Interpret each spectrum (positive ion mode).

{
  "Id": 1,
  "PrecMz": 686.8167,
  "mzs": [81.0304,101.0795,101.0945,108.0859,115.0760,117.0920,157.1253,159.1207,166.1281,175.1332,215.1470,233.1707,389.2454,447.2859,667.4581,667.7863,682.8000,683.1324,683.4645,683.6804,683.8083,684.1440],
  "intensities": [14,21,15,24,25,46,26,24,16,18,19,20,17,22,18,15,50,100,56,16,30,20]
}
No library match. No confident formula. RT = 9.6 min

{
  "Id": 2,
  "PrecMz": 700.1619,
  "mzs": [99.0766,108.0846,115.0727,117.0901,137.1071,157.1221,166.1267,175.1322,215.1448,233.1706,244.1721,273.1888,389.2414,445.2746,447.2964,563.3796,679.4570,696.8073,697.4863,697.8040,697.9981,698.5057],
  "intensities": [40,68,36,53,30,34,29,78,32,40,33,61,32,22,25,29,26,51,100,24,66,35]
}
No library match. No confident formula. Low-mass fragments fit 157.1221 C9H17O2+, 137.1071 C8H13N2+. RT = 9.7 min

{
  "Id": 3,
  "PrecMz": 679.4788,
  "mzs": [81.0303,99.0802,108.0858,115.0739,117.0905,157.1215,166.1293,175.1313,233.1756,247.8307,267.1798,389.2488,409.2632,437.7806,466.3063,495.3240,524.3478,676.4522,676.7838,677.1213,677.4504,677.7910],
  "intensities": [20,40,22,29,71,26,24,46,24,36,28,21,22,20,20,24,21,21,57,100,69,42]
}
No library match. No confident formula. Low-mass fragments fit 99.0802 C6H11O+. RT = 9.7 min

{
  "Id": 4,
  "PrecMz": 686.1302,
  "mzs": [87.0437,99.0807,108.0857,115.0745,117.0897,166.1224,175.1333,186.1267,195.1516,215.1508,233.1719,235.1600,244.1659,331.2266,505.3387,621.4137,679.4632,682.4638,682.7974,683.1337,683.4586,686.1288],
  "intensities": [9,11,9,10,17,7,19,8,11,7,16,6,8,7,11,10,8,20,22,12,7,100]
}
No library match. No confident formula. Low-mass fragments fit 166.1224 C10H16NO+, 99.0807 C6H11O+, 87.0437 C4H7O2+. RT = 9.7 min

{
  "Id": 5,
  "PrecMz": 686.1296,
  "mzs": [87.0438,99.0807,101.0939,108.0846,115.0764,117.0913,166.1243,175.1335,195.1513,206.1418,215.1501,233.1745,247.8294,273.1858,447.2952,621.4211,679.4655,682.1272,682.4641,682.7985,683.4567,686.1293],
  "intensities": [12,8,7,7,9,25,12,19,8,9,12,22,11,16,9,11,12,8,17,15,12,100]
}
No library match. No confident formula. Low-mass fragments fit 117.0913 C6H13O2+, 99.0807 C6H11O+, 87.0438 C4H7O2+. RT = 9.7 min

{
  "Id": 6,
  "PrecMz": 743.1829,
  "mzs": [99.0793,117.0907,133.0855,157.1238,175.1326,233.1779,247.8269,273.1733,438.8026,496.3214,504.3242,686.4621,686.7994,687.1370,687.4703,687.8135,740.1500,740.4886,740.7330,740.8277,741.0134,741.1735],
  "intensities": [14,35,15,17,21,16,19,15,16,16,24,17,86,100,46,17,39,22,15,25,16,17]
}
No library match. No confident formula. Low-mass fragments fit 133.0855 C6H13O3+, 117.0907 C6H13O2+. Commonly read as 133.0855 (polyethylene glycol unit), though other structures fit. RT = 9.7 min

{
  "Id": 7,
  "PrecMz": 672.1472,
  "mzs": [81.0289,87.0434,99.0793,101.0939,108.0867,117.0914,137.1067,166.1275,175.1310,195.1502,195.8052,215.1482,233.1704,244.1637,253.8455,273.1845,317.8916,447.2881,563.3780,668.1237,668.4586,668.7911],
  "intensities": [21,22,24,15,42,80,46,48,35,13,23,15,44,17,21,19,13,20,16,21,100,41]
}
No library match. No confident formula. Low-mass fragments fit 137.1067 C8H13N2+, 117.0914 C6H13O2+, 87.0434 C4H7O2+. RT = 9.7 min

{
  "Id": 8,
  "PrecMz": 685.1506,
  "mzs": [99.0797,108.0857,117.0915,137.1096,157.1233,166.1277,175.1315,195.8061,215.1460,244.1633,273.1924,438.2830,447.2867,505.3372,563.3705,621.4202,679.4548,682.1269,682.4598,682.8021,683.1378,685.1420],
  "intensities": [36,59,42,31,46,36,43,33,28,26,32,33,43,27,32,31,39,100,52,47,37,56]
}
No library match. No confident formula. Low-mass fragments fit 117.0915 C6H13O2+. RT = 9.7 min

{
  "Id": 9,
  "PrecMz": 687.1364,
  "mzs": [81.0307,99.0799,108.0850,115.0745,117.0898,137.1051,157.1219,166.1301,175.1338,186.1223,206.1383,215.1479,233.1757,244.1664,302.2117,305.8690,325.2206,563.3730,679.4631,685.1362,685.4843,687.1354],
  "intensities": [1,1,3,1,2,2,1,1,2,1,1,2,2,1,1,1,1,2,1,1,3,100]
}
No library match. No confident formula. Low-mass fragments fit 157.1219 C9H17O2+. RT = 9.7 min

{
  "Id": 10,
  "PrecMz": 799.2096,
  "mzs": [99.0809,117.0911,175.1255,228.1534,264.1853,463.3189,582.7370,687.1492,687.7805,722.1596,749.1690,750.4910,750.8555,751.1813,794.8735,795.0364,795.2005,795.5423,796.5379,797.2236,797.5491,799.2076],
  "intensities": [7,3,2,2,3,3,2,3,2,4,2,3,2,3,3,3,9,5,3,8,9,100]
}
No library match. No confident formula. Low-mass fragments fit 117.0911 C6H13O2+, 99.0809 C6H11O+. RT = 9.8 min

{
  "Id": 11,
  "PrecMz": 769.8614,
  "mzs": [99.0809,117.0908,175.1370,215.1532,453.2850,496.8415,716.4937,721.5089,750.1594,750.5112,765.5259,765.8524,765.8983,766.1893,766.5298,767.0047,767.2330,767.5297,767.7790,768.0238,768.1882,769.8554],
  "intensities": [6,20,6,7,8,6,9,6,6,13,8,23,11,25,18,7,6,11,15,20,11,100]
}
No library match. No confident formula. Low-mass fragments fit 117.0908 C6H13O2+, 99.0809 C6H11O+. RT = 9.8 min

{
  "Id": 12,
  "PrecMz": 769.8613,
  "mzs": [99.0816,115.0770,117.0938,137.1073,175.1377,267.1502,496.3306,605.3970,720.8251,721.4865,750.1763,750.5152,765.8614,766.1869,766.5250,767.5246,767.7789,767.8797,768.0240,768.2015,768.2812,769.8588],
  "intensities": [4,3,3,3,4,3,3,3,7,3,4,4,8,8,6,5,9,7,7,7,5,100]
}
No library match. No confident formula. Low-mass fragments fit 137.1073 C8H13N2+. RT = 9.9 min

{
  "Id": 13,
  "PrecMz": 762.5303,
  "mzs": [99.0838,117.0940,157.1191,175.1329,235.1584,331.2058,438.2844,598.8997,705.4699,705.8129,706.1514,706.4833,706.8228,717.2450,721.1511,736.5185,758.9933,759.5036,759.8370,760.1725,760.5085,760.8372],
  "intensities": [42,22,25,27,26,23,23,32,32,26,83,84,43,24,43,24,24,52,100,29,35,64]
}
Ion formula probably C40H77NO10P+. This scan alone may not settle the call. Much of the strong signal is not assigned to this ion. RT = 9.9 min

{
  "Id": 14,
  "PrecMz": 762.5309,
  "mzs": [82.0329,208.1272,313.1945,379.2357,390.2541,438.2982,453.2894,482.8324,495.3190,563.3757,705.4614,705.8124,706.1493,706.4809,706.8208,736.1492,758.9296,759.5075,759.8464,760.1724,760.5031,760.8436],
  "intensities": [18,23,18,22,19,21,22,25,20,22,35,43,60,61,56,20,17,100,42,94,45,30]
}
Ion formula probably C40H77NO10P+. This scan alone may not settle the call. Much of the strong signal is not assigned to this ion. RT = 9.9 min

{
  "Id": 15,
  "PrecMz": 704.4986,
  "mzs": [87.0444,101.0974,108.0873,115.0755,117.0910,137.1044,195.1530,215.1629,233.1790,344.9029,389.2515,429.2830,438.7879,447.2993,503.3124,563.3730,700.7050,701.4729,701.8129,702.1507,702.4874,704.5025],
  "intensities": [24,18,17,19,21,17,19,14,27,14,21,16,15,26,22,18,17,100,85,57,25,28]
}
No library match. No confident formula. Low-mass fragments fit 117.0910 C6H13O2+, 115.0755 C6H11O2+, 87.0444 C4H7O2+. RT = 9.9 min
